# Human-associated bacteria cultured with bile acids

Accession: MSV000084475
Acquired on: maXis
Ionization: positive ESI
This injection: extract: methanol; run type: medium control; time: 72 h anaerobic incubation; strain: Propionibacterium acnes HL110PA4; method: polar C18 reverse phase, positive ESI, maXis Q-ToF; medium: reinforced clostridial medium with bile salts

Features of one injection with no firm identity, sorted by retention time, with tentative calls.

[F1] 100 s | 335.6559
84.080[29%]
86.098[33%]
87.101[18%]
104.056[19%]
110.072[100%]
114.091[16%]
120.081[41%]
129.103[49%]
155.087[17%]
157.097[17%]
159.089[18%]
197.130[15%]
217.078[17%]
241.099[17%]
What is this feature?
Low-mass fragments fit 120.081 C8H10N+.

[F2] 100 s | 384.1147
84.044[13%] C4H6NO+
84.081[14%] C5H10N+
86.097[20%] C5H12N+
91.054[13%] C7H7+
119.052[15%]
129.065[12%] C5H9N2O2+
129.103[37%] C6H13N2O+
136.074[55%] C6H8N4+•
162.077[39%]
188.057[36%] C8H6N5O+
192.052[28%] C7H6N5O2+
215.139[14%]
234.062[27%]
252.071[100%] C8H14NO8+
Annotation?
[M+H]+ of C14H17N5O8, probably S-N6-succinyladenosine, O=C(O)CC(Nc1ncnc2c1ncn2C1OC(CO)C(O)C1O)C(=O)O.
Possible structures for C14H17N5O8 [M+H]+ (probability): S-N6-succinyladenosine, O=C(O)CC(Nc1ncnc2c1ncn2C1OC(CO)C(O)C1O)C(=O)O (0.77) | other (0.23)

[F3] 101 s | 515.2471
84.043[22%]
86.097[17%]
110.073[17%]
129.101[22%]
155.083[32%]
169.101[17%] C13H13+
171.074[19%] C5H9N5O2+•
186.123[40%] C8H16N3O2+
205.085[21%] C10H11N3O2+•
215.138[38%] C10H19N2O3+
231.126[17%] C14H17NO2+•
302.133[100%]
325.144[16%]
355.335[17%]
Best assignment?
Likely formula C21H34N6O9 ([M+H]+, ion C21H35N6O9+). A better scan would help confirm this.
Possible structures for C21H34N6O9 [M+H]+ (probability): CC(C)C(NC(=O)C(N)CC(N)=O)C(=O)N1CCCC1C(=O)NCC(=O)NC(CCC(=O)O)C(=O)O (in silico) (0.15) | other (0.85)

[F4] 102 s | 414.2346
84.081[57%] C5H10N+
102.056[28%] C4H8NO2+
110.071[43%] C5H8N3+
120.081[31%] C8H10N+
127.085[71%]
129.101[31%]
147.077[34%] C5H11N2O3+
155.080[100%] C5H9N5O+•
171.113[31%] C8H15N2O2+
187.106[82%]
215.140[28%] C10H19N2O3+
244.130[27%]
286.153[32%] C13H22N2O5+•
331.131[29%]
Identity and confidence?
Tentative composition C18H32N5O6+.
Possible structures for C18H31N5O6 [M+H]+ (probability): CC(C)CC(NC(=O)CNC(=O)C1CCCN1)C(=O)NC(CCC(N)=O)C(=O)O (0.19) | other (0.81)

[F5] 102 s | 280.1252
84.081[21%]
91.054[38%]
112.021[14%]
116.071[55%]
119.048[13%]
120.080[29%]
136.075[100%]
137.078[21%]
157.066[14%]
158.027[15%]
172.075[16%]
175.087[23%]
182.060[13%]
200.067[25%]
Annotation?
Low-mass fragments fit 120.080 C8H10N+, 91.054 C7H7+.

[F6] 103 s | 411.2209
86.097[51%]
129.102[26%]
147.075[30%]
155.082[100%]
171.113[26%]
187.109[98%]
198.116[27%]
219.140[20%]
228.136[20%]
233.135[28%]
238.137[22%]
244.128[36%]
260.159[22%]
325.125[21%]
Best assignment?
Low-mass fragments fit 129.102 C6H13N2O+, 86.097 C5H12N+.

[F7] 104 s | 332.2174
84.080[27%]
86.063[10%]
86.097[100%] C5H12N+
97.080[11%]
102.056[22%] C4H8NO2+
110.073[16%]
120.066[19%] C4H10NO3+
120.086[11%]
129.105[11%]
185.163[36%]
186.122[12%]
194.090[17%]
201.122[12%]
239.074[11%]
Which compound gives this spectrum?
Tentative composition C15H30N3O5+.
Possible structures for C15H29N3O5 [M+H]+ (probability): Leu-Val-Thr, CC(C)CC(N)C(=O)NC(C(=O)NC(C(=O)O)C(C)O)C(C)C (0.14) | Marimastat, CNC(=O)C(NC(=O)C(CC(C)C)C(O)C(=O)NO)C(C)(C)C (0.07) | Leu-Thr-Val, CC(C)CC(N)C(=O)NC(C(=O)NC(C(=O)O)C(C)C)C(C)O (0.06) | Ile-Val-Thr, CCC(C)C(N)C(=O)NC(C(=O)NC(C(=O)O)C(C)O)C(C)C (0.03) | other (0.70)

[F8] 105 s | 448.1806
84.043[21%]
86.098[37%]
112.083[24%]
130.049[62%]
130.070[49%]
147.077[46%] C5H11N2O3+
159.090[100%]
170.061[46%] C11H8NO+
171.070[22%]
185.058[22%] C10H7N3O+•
215.140[21%] C10H19N2O3+
262.105[29%]
271.174[21%]
330.213[61%]
What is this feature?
Tentative composition C20H26N5O7+. A better scan would help confirm this.
Possible structures for C20H25N5O7 [M+H]+ (probability): NC(=O)CCC(NC(=O)C(CC(=O)O)NC(=O)C(N)Cc1c[nH]c2ccccc12)C(=O)O (0.13) | NC(=O)CC(NC(=O)C(CCC(=O)O)NC(=O)C(N)Cc1c[nH]c2ccccc12)C(=O)O (0.10) | other (0.77)

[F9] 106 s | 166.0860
79.054[4%] C6H7+ (C3H5NO2 lost)
84.961[35%]
91.042[3%]
91.054[7%] C7H7+ (C2H5NO2 lost)
93.069[7%]
102.972[7%]
103.054[38%] C8H7+ (CH5NO2 lost)
109.074[3%]
119.879[3%]
120.048[3%]
120.080[100%] C8H10N+ (CH2O2 lost)
121.087[4%]
152.974[3%]
163.028[3%]
Best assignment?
[M+H]+ of C9H11NO2; best candidate, uncertain: Phenylalanine, NC(Cc1ccccc1)C(=O)O.
Possible structures for C9H11NO2 [M+H]+ (probability): Phenylalanine, NC(Cc1ccccc1)C(=O)O (0.58) | other (0.42)

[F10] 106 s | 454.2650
84.081[52%] C5H10N+
86.095[23%] C5H12N+
120.081[16%] C8H10N+
129.102[94%] C6H13N2O+
165.064[16%]
213.082[14%] C4H13N4O6+
215.136[100%]
240.140[22%]
244.129[17%] C10H18N3O4+
246.134[22%]
254.144[17%]
331.214[17%] C18H27N4O2+
337.185[13%] C16H25N4O4+
343.178[13%]
What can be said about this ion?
Likely formula C21H35N5O6 ([M+H]+, ion C21H36N5O6+). A better scan would help confirm this.
Possible structures for C21H35N5O6 [M+H]+ (probability): CC(C)C(NC(=O)C1CCCN1C(=O)C(CCCCN)NC(=O)C1CCC(=O)N1)C(=O)O (in silico) (0.16) | other (0.84)

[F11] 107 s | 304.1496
86.096[100%] C5H12N+
99.056[20%] C4H7N2O+
110.071[30%] C5H8N3+
127.051[18%]
129.100[26%]
130.071[15%]
132.103[30%]
136.074[23%]
141.104[19%]
143.119[31%]
145.059[43%]
159.113[71%] C7H15N2O2+
160.114[23%]
165.111[14%]
What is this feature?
Ion formula C12H22N3O6+; adduct and structure open. A better scan would help confirm this.
Possible structures for C12H21N3O6 [M+H]+ (probability): Asp-Gly-Leu, CC(C)CC(NC(=O)CNC(=O)C(N)CC(=O)O)C(=O)O (0.13) | Gly-Asp-Ile, CCC(C)C(NC(=O)C(CC(=O)O)NC(=O)CN)C(=O)O (0.12) | Asp-Gly-Ile, CCC(C)C(NC(=O)CNC(=O)C(N)CC(=O)O)C(=O)O (0.12) | Gly-Asp-Leu, CC(C)CC(NC(=O)C(CC(=O)O)NC(=O)CN)C(=O)O (0.07) | other (0.56)

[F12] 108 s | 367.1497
86.099[12%]
110.069[13%]
118.065[11%] C8H8N+
130.065[14%] C9H8N+
144.080[32%] C10H10N+
146.060[59%] C9H8NO+
156.079[19%]
172.062[10%]
188.070[100%] C11H10NO2+
189.077[11%]
229.096[34%] C10H15NO5+•
296.092[11%] C17H14NO4+ (H9NO3 lost)
303.130[12%] C13H21NO7+•
332.111[19%] C17H18NO6+ (H2O + NH3 lost)
What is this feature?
[M+H]+ of C17H22N2O7; best candidate, uncertain: 1-beta-D-Glucopyranosyl-L-tryptophan, NC(Cc1cn(C2OC(CO)C(O)C(O)C2O)c2ccccc12)C(=O)O. Class: Nucleoside and nucleotide analogues.
Possible structures for C17H22N2O7 [M+H]+ (probability): 1-beta-D-Glucopyranosyl-L-tryptophan, NC(Cc1cn(C2OC(CO)C(O)C(O)C2O)c2ccccc12)C(=O)O (0.68) | Tryptophan 2-C-mannoside, NC(Cc1c(C2OC(CO)C(O)C(O)C2O)[nH]c2ccccc12)C(=O)O (0.09) | other (0.23)

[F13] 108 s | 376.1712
84.044[47%] C4H6NO+
84.079[20%]
86.059[26%]
86.097[100%] C5H12N+
102.057[27%]
132.100[24%]
155.080[27%]
171.074[25%]
181.059[48%]
199.068[72%]
201.126[35%]
216.123[28%] C10H18NO4+
227.071[21%] C14H11O3+
247.130[27%] C10H19N2O5+
Annotation?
Ion formula C15H26N3O8+; adduct and structure open. A better scan would help confirm this.
Possible structures for C15H25N3O8 [M+H]+ (probability): Glu-Asp-Leu, CC(C)CC(NC(=O)C(CC(=O)O)NC(=O)C(N)CCC(=O)O)C(=O)O (0.12) | Glu-Asp-Ile, CCC(C)C(NC(=O)C(CC(=O)O)NC(=O)C(N)CCC(=O)O)C(=O)O (0.09) | Asp-Glu-Ile, CCC(C)C(NC(=O)C(CCC(=O)O)NC(=O)C(N)CC(=O)O)C(=O)O (0.06) | Asp-Ile-Glu, CCC(C)C(NC(=O)C(N)CC(=O)O)C(=O)NC(CCC(=O)O)C(=O)O (0.04) | Leu-Asp-Glu, CC(C)CC(N)C(=O)NC(CC(=O)O)C(=O)NC(CCC(=O)O)C(=O)O (0.04) | other (0.65)

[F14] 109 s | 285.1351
83.059[13%]
84.079[12%]
91.058[12%]
110.072[100%] C5H8N3+
112.080[10%]
116.069[19%]
120.079[22%]
138.067[9%]
143.116[10%]
166.058[9%]
187.087[13%] C11H11N2O+ (C4H6N2O lost)
212.117[25%] C13H14N3+ (C2H3NO2 lost)
257.138[9%]
285.135[36%] C15H17N4O2+ (precursor)
Annotation?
Tentative composition C15H17N4O2+.
Possible structures for C15H16N4O2 [M+H]+ (probability): CYCLO(-HIS-PHE), O=C1NC(Cc2cnc[nH]2)C(=O)NC1Cc1ccccc1 (0.39) | other (0.61)

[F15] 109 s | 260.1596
84.045[16%] C4H6NO+
84.080[29%] C5H10N+
86.096[100%] C5H12N+
95.060[17%] C5H7N2+
101.071[32%] C4H9N2O+
110.070[55%]
120.082[18%]
129.067[28%]
129.102[16%] C6H13N2O+
132.102[89%] C6H14NO2+
143.116[40%]
169.155[21%]
181.109[17%] C10H15NO2+•
226.155[32%]
Annotation?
Likely formula C11H21N3O4 ([M+H]+, ion C11H22N3O4+). A better scan would help confirm this.
Possible structures for C11H21N3O4 [M+H]+ (probability): Gly-Ala-Ile, CCC(C)C(NC(=O)C(C)NC(=O)CN)C(=O)O (0.11) | Gly-Ile-Ala, CCC(C)C(NC(=O)CN)C(=O)NC(C)C(=O)O (0.05) | Ala-Gly-Ile, CCC(C)C(NC(=O)CNC(=O)C(C)N)C(=O)O (0.04) | other (0.80)
